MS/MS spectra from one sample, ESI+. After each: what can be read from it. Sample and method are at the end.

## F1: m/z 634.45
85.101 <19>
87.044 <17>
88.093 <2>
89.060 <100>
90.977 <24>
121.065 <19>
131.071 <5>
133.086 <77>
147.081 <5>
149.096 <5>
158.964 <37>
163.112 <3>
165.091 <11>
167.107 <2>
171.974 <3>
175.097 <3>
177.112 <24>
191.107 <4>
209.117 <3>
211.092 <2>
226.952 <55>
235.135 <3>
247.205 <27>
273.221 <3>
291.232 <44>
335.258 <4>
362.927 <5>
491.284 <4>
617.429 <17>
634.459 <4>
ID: Small ions: 165.091 C10H13O2+, 133.086 C6H13O3+, 121.065 C8H9O+, 89.060 C4H9O2+, 87.044 C4H7O2+, 85.101 C6H13+. Commonly read as 133.086 (polyethylene glycol unit), 89.060 (polyethylene glycol unit), though other structures fit. Observed at 10.7 min.

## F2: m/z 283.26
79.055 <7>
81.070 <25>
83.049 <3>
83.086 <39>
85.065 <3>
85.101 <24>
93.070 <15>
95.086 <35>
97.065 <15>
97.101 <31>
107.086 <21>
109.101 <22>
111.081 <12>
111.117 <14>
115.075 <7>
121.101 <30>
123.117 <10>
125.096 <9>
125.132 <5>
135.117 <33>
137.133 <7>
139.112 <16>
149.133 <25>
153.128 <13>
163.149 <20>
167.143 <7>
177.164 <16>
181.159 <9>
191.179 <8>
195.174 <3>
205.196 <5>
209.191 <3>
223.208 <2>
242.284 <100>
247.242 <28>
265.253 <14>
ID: Small ions: 83.086 C6H11+, 81.070 C6H9+, 79.055 C6H7+. Observed at 10.7 min.

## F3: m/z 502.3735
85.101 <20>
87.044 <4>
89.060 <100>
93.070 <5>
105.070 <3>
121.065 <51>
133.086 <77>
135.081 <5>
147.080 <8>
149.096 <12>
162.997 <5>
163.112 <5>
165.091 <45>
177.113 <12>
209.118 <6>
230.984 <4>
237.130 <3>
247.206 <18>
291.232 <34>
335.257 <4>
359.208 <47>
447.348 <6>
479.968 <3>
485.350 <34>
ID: Small ions: 165.091 C10H13O2+, 149.096 C10H13O+, 133.086 C6H13O3+, 121.065 C8H9O+, 93.070 C7H9+, 89.060 C4H9O2+, 85.101 C6H13+. Commonly read as 133.086 (polyethylene glycol unit), 89.060 (polyethylene glycol unit), though other structures fit. Observed at 10.7 min.

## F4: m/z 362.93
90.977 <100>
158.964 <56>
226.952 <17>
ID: Likely salt cluster ion: C2H9O10SNa6+. (p = 0.97). Observed at 10.8 min.

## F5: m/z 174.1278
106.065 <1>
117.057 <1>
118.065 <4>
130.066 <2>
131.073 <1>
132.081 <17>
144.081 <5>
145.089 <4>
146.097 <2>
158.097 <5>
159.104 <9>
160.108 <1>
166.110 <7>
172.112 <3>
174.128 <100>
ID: Small ions: 172.112 C12H14N+, 158.097 C11H12N+, 146.097 C10H12N+, 144.081 C10H10N+, 132.081 C9H10N+, 130.066 C9H8N+, 118.065 C8H8N+, 106.065 C7H8N+. Observed at 10.8 min.

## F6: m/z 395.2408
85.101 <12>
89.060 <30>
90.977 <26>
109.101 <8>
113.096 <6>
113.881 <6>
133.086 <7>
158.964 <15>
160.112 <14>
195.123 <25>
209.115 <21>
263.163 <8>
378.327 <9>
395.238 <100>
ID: Small ions: 160.112 C11H14N+, 133.086 C6H13O3+, 113.096 C7H13O+, 109.101 C8H13+, 89.060 C4H9O2+, 85.101 C6H13+. Commonly read as 133.086 (polyethylene glycol unit), 89.060 (polyethylene glycol unit), though other structures fit. Observed at 10.8 min.

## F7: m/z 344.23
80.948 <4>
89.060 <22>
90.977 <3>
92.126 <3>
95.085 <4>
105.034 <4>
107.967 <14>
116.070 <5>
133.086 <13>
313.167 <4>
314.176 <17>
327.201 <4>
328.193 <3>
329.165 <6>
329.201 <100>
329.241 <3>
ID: Small ions: 133.086 C6H13O3+, 116.070 C5H10NO2+, 89.060 C4H9O2+. Commonly read as 89.060 (polyethylene glycol unit), though other structures fit. Observed at 10.8 min.

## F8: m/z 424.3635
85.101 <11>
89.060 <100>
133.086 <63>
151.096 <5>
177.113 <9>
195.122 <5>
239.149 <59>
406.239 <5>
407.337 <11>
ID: Small ions: 133.086 C6H13O3+, 89.060 C4H9O2+, 85.101 C6H13+. Commonly read as 133.086 (polyethylene glycol unit), 89.060 (polyethylene glycol unit), though other structures fit. Observed at 10.9 min.

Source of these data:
Source given for the study: environmental samples
Instrument: Q Exactive
Preparation in this study: Seawater dissolved organic matter extracted by solid phase extraction on PPL cartridges; analysed by LC-MS/MS on a Q Exactive.
Setting: coral reef
Material: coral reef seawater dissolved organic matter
Extract: PPL solid phase extraction
Study: Coral Reef DOM - HRAMP
